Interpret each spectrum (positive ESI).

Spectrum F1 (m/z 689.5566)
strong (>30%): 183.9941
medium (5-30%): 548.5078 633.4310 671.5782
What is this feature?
Ion formula probably C38H78N2O6P+. This scan alone may not settle the call. RT = 34.2 min

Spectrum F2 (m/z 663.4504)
strong (>30%): 551.3268 [C34H48O4P+] 607.3907 [C38H56O4P+ loss of C4H8]
medium (5-30%): 184.0724 495.2636 [C30H40O4P+] 663.4578 [precursor]
weak (<5%): 401.2224 439.2014
Best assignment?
[M+H]+ of C42H63O4P; probably Tris(2,4-di-tert-butylphenyl)phosphate, CC(C)(C)c1ccc(OP(=O)(Oc2ccc(C(C)(C)C)cc2C(C)(C)C)Oc2ccc(C(C)(C)C)cc2C(C)(C)C)c(C(C)(C)C)c1 or a near isomer. RT = 34.2 min.
Candidates for C42H63O4P [M+H]+, with the chance of each: 0.38 Tris(2,4-di-tert-butylphenyl)phosphate, CC(C)(C)c1ccc(OP(=O)(Oc2ccc(C(C)(C)C)cc2C(C)(C)C)Oc2ccc(C(C)(C)C)cc2C(C)(C)C)c(C(C)(C)C)c1; 0.62 none of these

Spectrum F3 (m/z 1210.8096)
strong (>30%): 989.6461 1007.5456 1045.6738 1063.6323
medium (5-30%): 259.1427 [C15H19N2O2+] 520.6583 689.4471 731.6490 783.3560 785.5795 787.5909 801.5295 839.4012 841.6255 843.6998 845.7612 857.5490 895.5164 [C39H72N10NaO12+] 897.6569 899.6675 913.5257 [C47H73N6O12+] 933.5684 [C43H78N10NaO11+] 951.5803 969.5840 1025.6252 [C51H86N8NaO12+] 1101.8325 [C59H109N10O9+] 1119.6431 1175.8555
What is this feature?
Ion formula probably C61H109N11NaO12+. Class: Peptidomimetics. RT = 34.3 min.
Candidates for C61H109N11O12 [M+Na]+, with the chance of each: 0.08 Cyclosporin B, CC=CCC(C)C(O)C1C(=O)NC(C)C(=O)N(C)CC(=O)N(C)C(CC(C)C)C(=O)NC(C(C)C)C(=O)N(C)C(CC(C)C)C(=O)NC(C)C(=O)NC(C)C(=O)N(C)C(CC(C)C)C(=O)N(C)C(CC(C)C)C(=O)N(C)C(C(C)C)C(=O)N1C; 0.07 Cyclosporin E, CC=CCC(C)C(O)C1C(=O)NC(CC)C(=O)N(C)CC(=O)N(C)C(CC(C)C)C(=O)NC(C(C)C)C(=O)N(C)C(CC(C)C)C(=O)NC(C)C(=O)NC(C)C(=O)N(C)C(CC(C)C)C(=O)N(C)C(CC(C)C)C(=O)NC(C(C)C)C(=O)N1C; 0.05 cyclosporin A metabolite M21, CC=CCC(C)C(O)C1C(=O)NC(CC)C(=O)N(C)CC(=O)NC(CC(C)C)C(=O)NC(C(C)C)C(=O)N(C)C(CC(C)C)C(=O)NC(C)C(=O)NC(C)C(=O)N(C)C(CC(C)C)C(=O)N(C)C(CC(C)C)C(=O)N(C)C(C(C)C)C(=O)N1C; 0.80 none of these

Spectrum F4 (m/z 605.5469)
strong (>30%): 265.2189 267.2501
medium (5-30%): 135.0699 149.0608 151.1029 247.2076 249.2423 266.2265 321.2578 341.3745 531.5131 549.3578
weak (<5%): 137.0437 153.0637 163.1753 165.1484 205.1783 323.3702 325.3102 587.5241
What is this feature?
Ion formula probably C39H73O4+. RT = 34.4 min

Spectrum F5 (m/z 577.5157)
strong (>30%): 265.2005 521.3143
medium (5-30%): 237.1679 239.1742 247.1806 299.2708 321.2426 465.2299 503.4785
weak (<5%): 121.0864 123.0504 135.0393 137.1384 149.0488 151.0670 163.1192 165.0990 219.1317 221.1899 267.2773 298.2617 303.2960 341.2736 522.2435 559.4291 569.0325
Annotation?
Ion formula probably C37H69O4+. This scan alone may not settle the call. Some main peaks are unassigned, so the spectrum may be mixed. RT = 34.5 min

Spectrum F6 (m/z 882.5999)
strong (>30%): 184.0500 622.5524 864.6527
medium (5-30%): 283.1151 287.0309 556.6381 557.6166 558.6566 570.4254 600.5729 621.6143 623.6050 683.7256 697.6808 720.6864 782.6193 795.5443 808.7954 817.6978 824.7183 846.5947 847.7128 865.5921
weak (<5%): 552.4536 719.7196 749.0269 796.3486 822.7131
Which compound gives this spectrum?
Ion formula probably C52H85NO8P+. This scan alone may not settle the call. RT = 34.6 min

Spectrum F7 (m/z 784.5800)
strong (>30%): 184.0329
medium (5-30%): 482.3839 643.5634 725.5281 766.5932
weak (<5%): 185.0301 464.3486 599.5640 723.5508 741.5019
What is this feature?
Ion formula probably C44H83NO8P+. This scan alone may not settle the call. RT = 34.8 min

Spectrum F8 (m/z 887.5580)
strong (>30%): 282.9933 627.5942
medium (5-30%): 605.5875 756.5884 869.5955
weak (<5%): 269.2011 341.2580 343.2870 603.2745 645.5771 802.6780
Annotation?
C45H85NaO13P+; most likely C45H85O13P as [M+Na]+. No structure assigned. Class: Glycerophospholipids. This scan alone may not settle the call. RT = 34.8 min

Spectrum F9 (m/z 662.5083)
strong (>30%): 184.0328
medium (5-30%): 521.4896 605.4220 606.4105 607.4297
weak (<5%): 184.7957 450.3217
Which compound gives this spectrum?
Ion formula probably C36H73NO7P+. This scan alone may not settle the call. RT = 34.9 min

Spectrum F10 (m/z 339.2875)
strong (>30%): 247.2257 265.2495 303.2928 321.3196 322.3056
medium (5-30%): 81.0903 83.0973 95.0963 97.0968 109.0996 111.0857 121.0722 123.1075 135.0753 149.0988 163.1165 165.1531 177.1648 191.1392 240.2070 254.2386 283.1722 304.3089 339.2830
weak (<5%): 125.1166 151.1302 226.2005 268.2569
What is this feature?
Ion formula C21H39O3+; adduct and structure open. This scan alone may not settle the call. Some main peaks are unassigned, so the spectrum may be mixed. RT = 34.9 min

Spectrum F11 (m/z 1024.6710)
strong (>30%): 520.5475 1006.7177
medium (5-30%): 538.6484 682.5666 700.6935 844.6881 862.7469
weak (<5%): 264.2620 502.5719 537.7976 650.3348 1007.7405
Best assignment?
Ion formula probably C52H98NO18+. This scan alone may not settle the call. Some main peaks are unassigned, so the spectrum may be mixed. RT = 35.0 min

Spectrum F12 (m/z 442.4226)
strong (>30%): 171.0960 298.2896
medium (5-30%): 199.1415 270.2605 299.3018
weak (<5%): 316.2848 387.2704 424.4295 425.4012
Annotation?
Ion formula C27H56NO3+; adduct and structure open. This scan alone may not settle the call. Some main peaks are unassigned, so the spectrum may be mixed. RT = 35.0 min

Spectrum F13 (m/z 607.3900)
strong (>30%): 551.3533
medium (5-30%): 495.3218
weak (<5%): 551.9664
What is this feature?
Ion formula probably C38H56O4P+. This scan alone may not settle the call. Some main peaks are unassigned, so the spectrum may be mixed. RT = 35.0 min

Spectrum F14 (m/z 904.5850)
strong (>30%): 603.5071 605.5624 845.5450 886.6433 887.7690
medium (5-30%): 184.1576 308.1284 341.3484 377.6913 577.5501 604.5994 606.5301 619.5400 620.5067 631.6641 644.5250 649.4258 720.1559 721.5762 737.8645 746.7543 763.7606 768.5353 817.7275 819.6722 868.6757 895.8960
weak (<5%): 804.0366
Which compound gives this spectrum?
Ion formula probably C47H87NO13P+. RT = 35.1 min

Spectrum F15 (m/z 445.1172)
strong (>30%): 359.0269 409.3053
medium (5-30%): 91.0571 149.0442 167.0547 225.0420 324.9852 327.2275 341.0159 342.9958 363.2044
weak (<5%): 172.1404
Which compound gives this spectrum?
Reads as siloxane background ion. RT = 35.1 min

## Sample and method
Organism or sample type: Homo sapiens
Mass spectrometer: LTQ Orbitrap Velos
Preparation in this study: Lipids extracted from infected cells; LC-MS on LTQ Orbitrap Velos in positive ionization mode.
This injection: time: 72 h post-infection; treatment: mock infection; dose: MOI 5; material: cells; method: lipidomics, positive ionization, LTQ Orbitrap Velos; strain: 2B4
Title: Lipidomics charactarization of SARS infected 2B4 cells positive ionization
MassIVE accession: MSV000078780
